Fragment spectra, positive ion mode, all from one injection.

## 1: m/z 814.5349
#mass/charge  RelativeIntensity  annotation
120.9644  0.06
146.9833  0.05  C4H4O4P+
164.0067  0.07  C2H8NNaO4P+
184.0733  1.00
185.0760  0.10
673.5111  0.13
771.4855  0.06  C43H73NaO8P+ (loss of C2H5N)
772.4869  0.05  C42H72NNaO8P+ (loss of C3H6)
814.5276  0.10  C45H78NNaO8P+ (precursor)
Identity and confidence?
Ion formula probably C45H78NNaO8P+. Likely class: Glycerophospholipids. Retention time: 815 s.

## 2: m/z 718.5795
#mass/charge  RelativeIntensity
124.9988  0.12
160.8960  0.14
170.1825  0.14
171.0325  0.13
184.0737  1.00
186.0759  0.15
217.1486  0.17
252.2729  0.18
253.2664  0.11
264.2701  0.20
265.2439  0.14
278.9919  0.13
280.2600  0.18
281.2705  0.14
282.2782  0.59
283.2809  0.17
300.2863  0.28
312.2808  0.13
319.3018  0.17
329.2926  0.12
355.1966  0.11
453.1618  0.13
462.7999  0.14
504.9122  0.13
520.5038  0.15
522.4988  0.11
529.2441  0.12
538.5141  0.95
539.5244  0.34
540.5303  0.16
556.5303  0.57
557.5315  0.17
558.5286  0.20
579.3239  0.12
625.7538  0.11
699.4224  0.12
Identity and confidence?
Neutral losses: C6H10O5 to 556.5303, C6H12O6 to 538.5141. Retention time: 762 s.

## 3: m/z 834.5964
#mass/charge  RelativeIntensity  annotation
108.0466  0.05
124.9930  0.08
144.0872  0.04
149.0988  0.04
179.1748  0.05
184.0725  1.00  C5H15NO4P+
185.0804  0.06  C9H13O4+
186.0785  0.10
207.0683  0.04
228.0690  0.04
231.0511  0.05
234.7535  0.05
391.4194  0.05
411.1965  0.04
568.3254  0.04
575.5023  0.05  C37H67O4+
576.5438  0.05
603.5249  0.04
604.5392  0.04
649.6141  0.05
650.5204  0.05
654.5318  0.04
773.5046  0.07
834.6080  0.12
What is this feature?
Likely formula C48H84NO8P ([M+H]+, ion C48H85NO8P+). Likely class: Glycerophospholipids. Retention time: 832 s.

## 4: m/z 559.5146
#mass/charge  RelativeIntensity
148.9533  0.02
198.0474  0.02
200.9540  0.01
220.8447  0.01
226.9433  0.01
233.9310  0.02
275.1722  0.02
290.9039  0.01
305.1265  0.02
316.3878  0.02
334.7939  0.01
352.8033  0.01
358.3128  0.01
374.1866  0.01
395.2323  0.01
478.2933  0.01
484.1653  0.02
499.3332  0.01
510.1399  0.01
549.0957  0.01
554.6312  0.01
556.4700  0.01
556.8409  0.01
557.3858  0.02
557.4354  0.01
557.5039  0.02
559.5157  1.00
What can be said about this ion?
Ion formula probably C34H68N2NaO2+. This ion alone may not settle the call. Retention time: 844 s.

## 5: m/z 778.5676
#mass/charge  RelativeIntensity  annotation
97.0680  0.09
111.1143  0.13
146.9817  1.00
155.1872  0.09
159.1135  0.17
184.0741  0.39
185.1241  0.09
239.2449  0.13
253.2770  0.13
294.3132  0.12  C20H40N+
306.2397  0.09
307.3034  0.10
349.0158  0.09
354.2728  0.15  C17H41NO4P+
355.2796  0.13
385.2741  0.73  C25H37O3+
385.3517  0.09
386.2732  0.33
387.2884  0.24  C25H39O3+
389.3020  0.14  C25H41O3+
392.2903  0.18
393.2868  0.16  C23H39NO4+•
415.2135  0.10
537.2582  0.09
575.5172  0.13
576.5037  0.11
597.4837  0.42
598.4893  0.27  C35H69NO4P+
636.5425  0.09
637.5507  0.68
638.5564  0.48  C39H77NO3P+
639.5535  0.21
677.4698  0.11
721.4705  0.50
722.4811  0.12
733.4988  0.09
What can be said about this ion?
Ion formula probably C45H81NO7P+. This scan alone may not settle the call. Retention time: 833 s.

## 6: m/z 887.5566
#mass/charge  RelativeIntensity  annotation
95.0841  0.08  C7H11+
105.0658  0.09
107.0757  0.08
133.1008  0.08  C10H13+
155.0093  0.09  C3H8O5P+
158.1111  0.06
169.1999  0.06
203.1762  0.14
203.2399  0.07
204.1803  0.08
218.9235  0.07
265.2535  0.07  C18H33O+
267.2735  0.09
269.2241  0.06  C20H29+
283.0170  0.22
335.0791  0.08
339.2889  0.11  C21H39O3+
341.3054  0.56  C21H41O3+
342.3028  0.16
344.2844  0.08
362.2679  0.06
395.3149  0.07  C24H43O4+
432.1685  0.06
603.5201  0.09
625.5090  0.11
626.5139  0.07
627.5355  1.00  C41H71O4+
628.5339  0.41
629.5374  0.13
743.4554  0.06
744.4652  0.07
802.5549  0.08
803.5378  0.08  C43H80O11P+ (loss of C4H4O2)
829.5598  0.08
884.5214  0.08
885.5423  0.11
Which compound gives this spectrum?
Likely the lipid PI 38:4 (C47H83O13P, [M+H]+). Retention time: 785 s.

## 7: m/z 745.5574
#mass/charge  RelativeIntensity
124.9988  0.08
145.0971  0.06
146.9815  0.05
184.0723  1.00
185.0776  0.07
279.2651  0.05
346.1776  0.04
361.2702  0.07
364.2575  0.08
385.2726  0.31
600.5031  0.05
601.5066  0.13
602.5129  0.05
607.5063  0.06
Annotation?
Ion formula probably C41H79NO8P+. Retention time: 795 s.

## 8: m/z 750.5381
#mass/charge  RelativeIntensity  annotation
68.0684  0.12
98.9853  0.10
120.9711  0.11
121.1071  0.09
127.1462  0.10
133.1005  0.15  C10H13+
135.1174  0.10  C10H15+
146.9748  0.15
175.1486  0.14  C13H19+
184.0727  0.62  C5H15NO4P+
185.1337  0.15
187.1536  0.10
245.2210  0.10
266.2769  0.12
279.2661  0.17  C19H35O+
280.2930  0.10
282.2890  0.09
327.3108  0.13
361.2691  0.40
362.2761  0.14
364.2639  0.20  C25H34NO+
385.2746  0.17
386.2744  0.13
387.2890  1.00  C25H39O3+
388.2971  0.27
390.2765  0.15
391.2790  0.18
571.4667  0.14  C37H63O4+
589.5109  0.09
609.5203  0.37
611.5414  0.12  C41H71O3+
613.5120  0.27
694.5089  0.14
704.4586  0.10
736.2695  0.10
747.5168  0.16
What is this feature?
Ion formula probably C43H77NO7P+. Likely class: Glycerophospholipids. Retention time: 809 s.

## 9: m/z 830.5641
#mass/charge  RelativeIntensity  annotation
115.0239  0.12
119.0848  0.10  C9H11+
123.1145  0.11
137.1322  0.10  C10H17+
146.9805  0.77  C2H5NaO4P+
147.1177  0.12
164.0108  0.13
175.1457  0.09
184.0740  1.00
186.0784  0.18
248.0859  0.10
265.2488  0.10  C16H34NaO+
277.1331  0.09
339.2934  0.10
341.3071  0.19  C24H39N+•
352.1944  0.10
358.0111  0.09
395.3110  0.10  C22H44NaO4+
623.5198  0.14
625.5145  0.19
626.5136  0.18
628.5191  0.10
646.3461  0.10  C33H54NNaO8P+
646.4822  0.11
647.4930  0.98
648.4987  0.63
651.5477  0.15
652.5823  0.10
674.1430  0.11
759.5797  0.18
769.4681  0.12
771.4874  0.91  C43H73NaO8P+ (loss of C3H9N)
772.4941  0.42  C43H74NaO8P+•
773.4877  0.20
794.5980  0.10
830.5582  0.91  C46H82NNaO8P+ (precursor)
Annotation?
Ion formula probably C46H82NNaO8P+. Likely class: Glycerophospholipids. Retention time: 813 s.

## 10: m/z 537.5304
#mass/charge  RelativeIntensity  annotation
96.0803  0.05  C6H10N+
115.9587  0.05
117.9615  0.06
162.0593  0.06
184.8832  0.05
214.0393  0.06
230.0690  0.07
234.0496  0.06
247.2404  0.06  C18H31+
253.2948  0.05
264.2703  0.37
265.2685  0.17
266.2812  0.05
280.2597  0.05
281.2912  0.23
282.2795  1.00  C18H36NO+
282.3431  0.06
283.2837  0.36
283.3199  0.05
284.2873  0.06
284.8226  0.08
295.1862  0.05
298.3335  0.05
299.3047  0.37  C18H39N2O+
300.3075  0.09
310.3107  0.05  C20H40NO+
319.7987  0.06
320.1476  0.06
354.8139  0.05
357.2360  0.08
364.8063  0.06
452.2554  0.06
453.7662  0.06
457.0591  0.05
515.3311  0.05
537.5265  0.06
Identity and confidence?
Ion formula probably C34H69N2O2+. This scan alone may not settle the call. Retention time: 845 s.
Candidates for C34H68N2O2 [M+H]+, with the chance of each: 22% N-[2-(hexadecanoylamino)ethyl]hexadecanamide, CCCCCCCCCCCCCCCC(=O)NCCNC(=O)CCCCCCCCCCCCCCC; 3% 2-hexyl-N-[2-(2-hexyldecanoylamino)ethyl]decanamide, CCCCCCCCC(CCCCCC)C(=O)NCCNC(=O)C(CCCCCC)CCCCCCCC; 75% none of these

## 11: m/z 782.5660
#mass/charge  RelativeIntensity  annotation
146.9812  0.12
184.0736  1.00
185.0770  0.05
575.5016  0.04  C37H67O4+
597.4836  0.10
598.4866  0.05
721.4744  0.09
722.4787  0.04
780.5472  0.13
782.5641  0.09  C44H81NO8P+ (precursor)
What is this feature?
Ion formula probably C44H81NO8P+. Likely class: Glycerophospholipids. Retention time: 807 s.

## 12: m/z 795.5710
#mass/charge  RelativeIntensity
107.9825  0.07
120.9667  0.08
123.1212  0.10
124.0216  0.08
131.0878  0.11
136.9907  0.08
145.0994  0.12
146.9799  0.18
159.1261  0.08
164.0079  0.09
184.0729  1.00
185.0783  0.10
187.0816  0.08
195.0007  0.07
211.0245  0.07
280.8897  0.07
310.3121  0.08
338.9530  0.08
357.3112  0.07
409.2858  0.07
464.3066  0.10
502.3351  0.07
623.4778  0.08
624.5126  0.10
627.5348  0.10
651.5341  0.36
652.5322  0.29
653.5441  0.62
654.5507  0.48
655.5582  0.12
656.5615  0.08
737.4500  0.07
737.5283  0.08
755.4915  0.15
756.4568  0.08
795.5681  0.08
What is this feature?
Ion formula probably C45H81NO8P+. The selected precursor is its M+1 isotope peak. Retention time: 825 s.

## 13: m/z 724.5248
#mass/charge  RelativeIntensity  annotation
91.0546  0.08  C7H7+
95.0863  0.08  C7H11+
109.1013  0.10  C8H13+
121.0976  0.09
123.1120  0.05
131.0841  0.05  C10H11+
133.1009  0.18  C10H13+
135.1181  0.08
137.0980  0.06
137.1375  0.06
145.1001  0.09  C11H13+
150.1360  0.10
151.1485  0.07  C11H19+
157.0994  0.07  C12H13+
159.1060  0.06
163.1452  0.06
164.1485  0.05
171.1006  0.05  C9H15O3+
171.1211  0.11
191.1815  0.06
201.1667  0.07
203.1789  0.22  C15H23+
228.1783  0.06
266.2834  0.09  C18H36N+
269.2249  0.18  C20H29+
279.2699  0.13
281.2846  0.07  C19H37O+
361.2730  1.00  C23H37O3+
362.2762  0.20
363.2772  0.06
364.2590  0.29  C18H39NO4P+
365.2718  0.07
441.2342  0.07
583.5030  0.22  C39H67O3+
584.5082  0.07
585.5274  0.09
Best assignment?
Likely the lipid PE O-36:5 (C41H74NO7P, [M+H]+). Retention time: 806 s.

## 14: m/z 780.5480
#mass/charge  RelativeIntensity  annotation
124.9971  0.07
133.0969  0.04
146.9809  0.36  C2H5NaO4P+
184.0730  1.00
385.2721  0.09
386.2782  0.06
392.2875  0.04
465.2343  0.04  C23H39NaO6P+
466.2347  0.04  C22H38NNaO6P+
575.5005  0.14
576.5005  0.05
597.4833  0.26
598.4757  0.14
637.5514  0.13
638.5571  0.08
721.4738  0.25  C39H71NaO8P+ (loss of C3H9N)
722.4796  0.14  C39H72NaO8P+•
780.5471  0.39  C42H80NNaO8P+ (precursor)
Best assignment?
Ion formula probably C42H80NNaO8P+. Likely class: Glycerophospholipids. Retention time: 828 s.

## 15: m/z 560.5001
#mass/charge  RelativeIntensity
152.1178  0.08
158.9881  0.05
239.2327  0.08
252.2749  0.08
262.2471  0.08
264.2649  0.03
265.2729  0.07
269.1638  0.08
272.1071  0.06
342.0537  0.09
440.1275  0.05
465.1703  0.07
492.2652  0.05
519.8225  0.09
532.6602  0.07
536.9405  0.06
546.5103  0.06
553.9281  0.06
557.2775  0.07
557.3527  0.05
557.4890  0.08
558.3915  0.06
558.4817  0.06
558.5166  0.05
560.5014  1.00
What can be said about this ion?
Ion formula probably C36H66NO3+. This scan alone may not settle the call. Retention time: 831 s.

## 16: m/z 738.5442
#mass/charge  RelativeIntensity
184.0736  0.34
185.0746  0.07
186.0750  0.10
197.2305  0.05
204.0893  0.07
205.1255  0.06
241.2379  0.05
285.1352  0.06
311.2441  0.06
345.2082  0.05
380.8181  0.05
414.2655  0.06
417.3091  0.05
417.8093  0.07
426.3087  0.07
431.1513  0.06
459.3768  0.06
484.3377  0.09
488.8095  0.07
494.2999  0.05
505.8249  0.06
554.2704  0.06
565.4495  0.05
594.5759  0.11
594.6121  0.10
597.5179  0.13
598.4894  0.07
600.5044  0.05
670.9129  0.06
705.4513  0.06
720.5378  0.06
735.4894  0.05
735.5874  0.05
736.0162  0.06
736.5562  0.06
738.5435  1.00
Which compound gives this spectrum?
Ion formula probably C42H77NO7P+. This scan alone may not settle the call. Retention time: 771 s.

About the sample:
Organism or sample type: Mus musculus
Acquired on: maXis
Preparation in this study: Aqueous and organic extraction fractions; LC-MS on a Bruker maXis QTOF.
Sample: extract: aqueous
Study: Mouse dataset
